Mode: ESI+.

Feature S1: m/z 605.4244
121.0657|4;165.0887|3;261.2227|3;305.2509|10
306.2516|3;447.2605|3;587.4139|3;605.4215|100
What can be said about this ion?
[M+Na]+ of C30H62O10; a weak lead is Polidocanol, CCCCCCCCCCCCOCCOCCOCCOCCOCCOCCOCCOCCOCCO or something close to it. This ion alone may not settle the call. tR 8.7 min.
Annotated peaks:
  m/z 121.0657 C8H9O+
  m/z 261.2227 C18H29O+
  m/z 305.2509 C20H33O2+
  m/z 447.2605 C20H40NaO9+
  m/z 587.4139 C30H60NaO9+
  m/z 605.4215 C30H62NaO10+ precursor

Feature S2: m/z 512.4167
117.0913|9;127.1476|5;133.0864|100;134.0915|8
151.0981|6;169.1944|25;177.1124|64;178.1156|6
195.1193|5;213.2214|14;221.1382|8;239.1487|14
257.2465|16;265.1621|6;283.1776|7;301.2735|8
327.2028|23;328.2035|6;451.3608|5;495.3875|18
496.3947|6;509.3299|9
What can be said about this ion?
[M+NH4]+ of C26H54O8; a weak lead is Dodecylheptaglycol, CCCCCCCCCCCCOCCOCCOCCOCCOCCOCCOCCO or something close to it. tR 8.7 min.
Structure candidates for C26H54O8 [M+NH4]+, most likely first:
  0.64 Dodecylheptaglycol, CCCCCCCCCCCCOCCOCCOCCOCCOCCOCCOCCO
  0.36 other
Annotated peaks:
  m/z 117.0913 C6H13O2+
  m/z 127.1476 C9H19+
  m/z 133.0864 C6H13O3+
  m/z 151.0981 C6H15O4+
  m/z 169.1944 C12H25+
  m/z 177.1124 C8H17O4+
  m/z 213.2214 C14H29O+
  m/z 221.1382 C10H21O5+
  m/z 239.1487 C10H23O6+
  m/z 257.2465 C16H33O2+
  m/z 265.1621 C12H25O6+
  m/z 283.1776 C12H27O7+
  m/z 327.2028 C14H31O8+
  m/z 451.3608 C24H51O7+
  m/z 495.3875 C26H55O8+

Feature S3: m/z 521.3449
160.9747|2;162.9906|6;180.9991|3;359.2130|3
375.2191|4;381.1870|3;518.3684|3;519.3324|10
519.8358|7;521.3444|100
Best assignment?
Tentative composition C28H50NaO7+. tR 8.8 min.

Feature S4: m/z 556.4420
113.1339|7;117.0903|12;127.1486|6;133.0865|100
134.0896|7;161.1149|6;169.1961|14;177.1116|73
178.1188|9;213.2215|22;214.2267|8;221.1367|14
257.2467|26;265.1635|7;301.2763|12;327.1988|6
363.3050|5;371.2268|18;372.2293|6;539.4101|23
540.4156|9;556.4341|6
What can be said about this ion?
[M+NH4]+ of C28H58O9; a weak lead is Octaethylene glycol monododecyl ether, CCCCCCCCCCCCOCCOCCOCCOCCOCCOCCOCCOCCO or something close to it. Class: Organooxygen compounds. tR 8.6 min.
Structure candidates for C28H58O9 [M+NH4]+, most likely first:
  0.60 Octaethylene glycol monododecyl ether, CCCCCCCCCCCCOCCOCCOCCOCCOCCOCCOCCOCCO
  0.40 other
Annotated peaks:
  m/z 113.1339 C8H17+
  m/z 117.0903 C6H13O2+
  m/z 127.1486 C9H19+
  m/z 133.0865 C6H13O3+
  m/z 169.1961 C12H25+
  m/z 177.1116 C8H17O4+
  m/z 213.2215 C14H29O+
  m/z 221.1367 C10H21O5+
  m/z 257.2467 C16H33O2+
  m/z 265.1635 C12H25O6+
  m/z 327.1988 C14H31O8+
  m/z 371.2268 C16H35O9+
  m/z 539.4101 C28H59O9+

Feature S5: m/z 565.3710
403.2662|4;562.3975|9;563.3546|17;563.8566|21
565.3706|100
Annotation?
Tentative composition C30H54NaO8+. A better scan would help confirm this. tR 8.8 min.

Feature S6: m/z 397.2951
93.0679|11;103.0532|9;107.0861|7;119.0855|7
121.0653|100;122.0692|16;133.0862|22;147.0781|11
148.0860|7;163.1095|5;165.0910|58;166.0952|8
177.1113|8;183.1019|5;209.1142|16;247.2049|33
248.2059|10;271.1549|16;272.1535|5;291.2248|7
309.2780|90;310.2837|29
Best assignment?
Tentative composition C23H41O5+. tR 8.5 min.
Structure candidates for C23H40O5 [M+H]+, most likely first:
  0.50 nonoxynol 4, CCCCCCCCCc1ccc(OCCOCCOCCOCCO)cc1
  0.50 other
Annotated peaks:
  m/z 93.0679 C7H9+
  m/z 103.0532 C8H7+
  m/z 107.0861 C8H11+
  m/z 119.0855 C9H11+
  m/z 121.0653 C8H9O+
  m/z 165.0910 C10H13O2+
  m/z 183.1019 C10H15O3+
  m/z 247.2049 C17H27O+
  m/z 271.1549 C14H23O5+
  m/z 309.2780 C20H37O2+

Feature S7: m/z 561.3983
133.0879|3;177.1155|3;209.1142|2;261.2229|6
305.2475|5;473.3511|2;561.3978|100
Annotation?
[M+Na]+ of C28H58O9; a weak lead is Octaethylene glycol monododecyl ether, CCCCCCCCCCCCOCCOCCOCCOCCOCCOCCOCCOCCO or something close to it. A better scan would help confirm this. tR 8.7 min.
Structure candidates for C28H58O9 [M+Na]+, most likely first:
  0.66 Octaethylene glycol monododecyl ether, CCCCCCCCCCCCOCCOCCOCCOCCOCCOCCOCCOCCO
  0.34 other
Annotated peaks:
  m/z 261.2229 C18H29O+
  m/z 473.3511 C26H49O7+
  m/z 561.3978 C28H58NaO9+ precursor

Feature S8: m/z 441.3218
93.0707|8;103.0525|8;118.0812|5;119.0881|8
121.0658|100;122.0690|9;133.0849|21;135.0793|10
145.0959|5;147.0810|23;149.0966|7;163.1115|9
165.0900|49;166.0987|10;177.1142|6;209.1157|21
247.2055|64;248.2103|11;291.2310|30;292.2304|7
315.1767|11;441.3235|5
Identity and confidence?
[M+H]+ of C25H44O6; a weak lead is CCCCCCCCCc1ccc(OCCOCCOCCOCCOCCO)cc1 or something close to it. tR 8.5 min.
Structure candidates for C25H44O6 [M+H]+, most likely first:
  0.21 CCCCCCCCCc1ccc(OCCOCCOCCOCCOCCO)cc1
  0.09 CCCCCCC(C)(C)c1ccc(OCCOCCOCCOCCOCCO)cc1
  0.04 CCC(C)CCC(CC)c1ccc(OCCOCCOCCOCCOCCO)cc1
  0.66 other
Annotated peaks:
  m/z 93.0707 C7H9+
  m/z 103.0525 C8H7+
  m/z 121.0658 C8H9O+
  m/z 135.0793 C9H11O+
  m/z 147.0810 C10H11O+
  m/z 149.0966 C10H13O+
  m/z 163.1115 C11H15O+
  m/z 165.0900 C10H13O2+
  m/z 209.1157 C12H17O3+
  m/z 247.2055 C17H27O+
  m/z 291.2310 C19H31O2+
  m/z 315.1767 C16H27O6+
  m/z 441.3235 C25H45O6+ precursor

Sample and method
Study organism: Homo sapiens
Instrument: maXis
Sample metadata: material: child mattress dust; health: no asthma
Study: Mattress Dust
Tags: asthma
